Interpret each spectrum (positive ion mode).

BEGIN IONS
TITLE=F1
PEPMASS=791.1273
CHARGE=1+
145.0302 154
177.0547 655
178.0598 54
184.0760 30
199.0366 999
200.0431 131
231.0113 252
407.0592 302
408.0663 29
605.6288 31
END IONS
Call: Best ion formula, uncertain: C32H32NaO22+. Retention 2.1 min.
Chance of each structure for C16H16O11 [2M+Na]+: 2-Feruloylhydroxycitric acid, COc1cc(C=CC(=O)OC(C(=O)O)C(O)(CC(=O)O)C(=O)O)ccc1O: 0.30; something else: 0.70
Fragment ions: 407.0592: C16H16NaO11+; 231.0113: C6H8NaO8+; 199.0366: C10H8NaO3+; 177.0547: C10H9O3+

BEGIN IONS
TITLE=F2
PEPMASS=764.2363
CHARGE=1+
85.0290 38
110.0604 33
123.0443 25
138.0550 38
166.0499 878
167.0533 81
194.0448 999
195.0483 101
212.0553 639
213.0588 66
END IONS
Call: Likely DIMBOA + O-Hex, COc1ccc2c(c1)OC(OC1OC(CO)C(O)C(O)C1O)C(=O)N2O or a close isomer (C15H19NO10, [2M+NH4]+). Class: Organooxygen compounds. This ion alone may not settle the call. Retention 2.0 min.
Fragment ions: 212.0553: C9H10NO5+; 194.0448: C9H8NO4+; 166.0499: C8H8NO3+

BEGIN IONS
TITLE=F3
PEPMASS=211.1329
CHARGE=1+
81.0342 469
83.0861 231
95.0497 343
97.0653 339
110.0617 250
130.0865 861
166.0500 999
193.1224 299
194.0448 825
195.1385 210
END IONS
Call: Composition C12H19O3+; not identified further. This scan alone may not settle the call. Much of the strong signal is not assigned to this ion. Retention 2.9 min.

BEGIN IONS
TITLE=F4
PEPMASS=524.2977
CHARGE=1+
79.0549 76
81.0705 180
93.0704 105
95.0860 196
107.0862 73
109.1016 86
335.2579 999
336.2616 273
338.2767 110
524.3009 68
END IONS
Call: Likely the lipid LPG 18:3 (C24H43O9P, [M+NH4]+). This ion alone may not settle the call. Retention 5.0 min.
Fragment ions: 524.3009: C24H47NO9P+ (precursor); 335.2579: C21H35O3+; 109.1016: C8H13+; 107.0862: C8H11+; 95.0860: C7H11+; 93.0704: C7H9+; 81.0705: C6H9+; 79.0549: C6H7+

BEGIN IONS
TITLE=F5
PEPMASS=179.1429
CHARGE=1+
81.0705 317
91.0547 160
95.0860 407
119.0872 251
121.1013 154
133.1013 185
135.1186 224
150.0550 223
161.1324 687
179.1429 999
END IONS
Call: Composition C12H19O+; not identified further. This scan alone may not settle the call. Retention 3.8 min.
Chance of each structure for C12H18O [M+H]+: 2-(2-methyl-5-prop-1-en-2-ylcyclohex-2-en-1-yl)acetaldehyde, C=C(C)C1CC=C(C)C(CC=O)C1: 0.09; 3-(4-prop-1-en-2-ylcyclohexen-1-yl)propanal, C=C(C)C1CC=C(CCC=O)CC1: 0.08; 8a-ethenyl-1,3,4,4a,5,6,7,8-octahydronaphthalen-2-one, C=CC12CCCCC1CCC(=O)C2: 0.04; something else: 0.79
Fragment ions: 179.1429: C12H19O+ (precursor); 161.1324: C12H17+; 133.1013: C10H13+; 121.1013: C9H13+; 95.0860: C7H11+; 91.0547: C7H7+; 81.0705: C6H9+

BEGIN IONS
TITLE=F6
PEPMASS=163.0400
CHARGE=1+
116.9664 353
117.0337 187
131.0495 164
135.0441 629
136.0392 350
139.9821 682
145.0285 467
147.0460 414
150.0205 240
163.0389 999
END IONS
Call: Best ion formula, uncertain: C9H7O3+. Retention 2.2 min.

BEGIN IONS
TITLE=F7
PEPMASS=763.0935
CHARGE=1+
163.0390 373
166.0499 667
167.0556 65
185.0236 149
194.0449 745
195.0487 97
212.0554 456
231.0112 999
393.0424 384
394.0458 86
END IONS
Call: C30H28NaO22+; most likely C15H14O11 as [2M+Na]+. No structure assigned. This ion alone may not settle the call. Retention 1.7 min.
Fragment ions: 231.0112: C6H8NaO8+; 163.0390: C9H7O3+

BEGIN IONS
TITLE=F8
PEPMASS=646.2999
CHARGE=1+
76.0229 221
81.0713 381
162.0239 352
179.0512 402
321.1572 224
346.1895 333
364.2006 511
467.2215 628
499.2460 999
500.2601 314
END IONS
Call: Unassigned. Retention 3.6 min.

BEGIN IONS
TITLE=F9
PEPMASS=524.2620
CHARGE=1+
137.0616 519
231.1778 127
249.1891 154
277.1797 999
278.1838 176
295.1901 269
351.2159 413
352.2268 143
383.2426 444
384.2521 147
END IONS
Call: Neutral losses: C2H8NO4P to 383.2426. Retention 3.9 min.

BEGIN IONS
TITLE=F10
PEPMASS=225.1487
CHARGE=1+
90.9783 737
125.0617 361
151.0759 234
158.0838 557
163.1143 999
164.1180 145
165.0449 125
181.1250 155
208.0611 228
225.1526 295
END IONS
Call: Composition C13H21O3+; not identified further. This scan alone may not settle the call. Much of the strong signal is not assigned to this ion. Retention 3.1 min.

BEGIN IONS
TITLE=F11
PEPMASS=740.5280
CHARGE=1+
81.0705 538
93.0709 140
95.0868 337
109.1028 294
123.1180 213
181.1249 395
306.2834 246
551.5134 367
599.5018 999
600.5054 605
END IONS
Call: Small ions: 123.1180 C9H15+, 93.0709 C7H9+, 81.0705 C6H9+. Retention 4.8 min.

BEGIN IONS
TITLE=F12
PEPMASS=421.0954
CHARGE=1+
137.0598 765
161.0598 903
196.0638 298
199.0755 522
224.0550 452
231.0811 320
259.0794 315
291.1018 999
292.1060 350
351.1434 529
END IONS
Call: Best ion formula, uncertain: C20H21O8S+. Retention 2.8 min.
Fragment ions: 291.1018: C19H15O3+; 259.0794: C15H15O2S+; 231.0811: C17H11O+; 199.0755: C13H11O2+; 161.0598: C10H9O2+; 137.0598: C8H9O2+

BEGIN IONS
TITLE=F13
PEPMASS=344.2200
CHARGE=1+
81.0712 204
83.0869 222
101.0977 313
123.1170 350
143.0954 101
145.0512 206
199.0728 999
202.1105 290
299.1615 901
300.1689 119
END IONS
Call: Small ions: 145.0512 C7H5N4+, 123.1170 C9H15+. Retention 3.3 min.

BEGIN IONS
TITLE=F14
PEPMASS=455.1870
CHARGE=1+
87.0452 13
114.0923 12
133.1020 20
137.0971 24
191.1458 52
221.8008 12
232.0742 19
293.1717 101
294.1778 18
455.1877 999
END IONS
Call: Best ion formula, uncertain: C20H32NaO10+. This ion alone may not settle the call. Retention 3.0 min.
Fragment ions: 455.1877: C20H32NaO10+ (precursor); 293.1717: C15H26NaO4+; 232.0742: C13H12O4+•; 137.0971: C9H13O+; 133.1020: C10H13+; 87.0452: C4H7O2+

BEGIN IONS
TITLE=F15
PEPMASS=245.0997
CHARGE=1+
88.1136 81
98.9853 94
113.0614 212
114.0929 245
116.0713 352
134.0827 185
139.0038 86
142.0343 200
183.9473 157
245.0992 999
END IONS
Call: Small ions: 116.0713 C5H10NO2+. Retention 0.5 min.

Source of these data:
Sample origin: Zea mays
MS platform: Q-Exactive
Method: Q-Exactive LC-MS/MS
Health: infected
Data set: 3D-Maize I
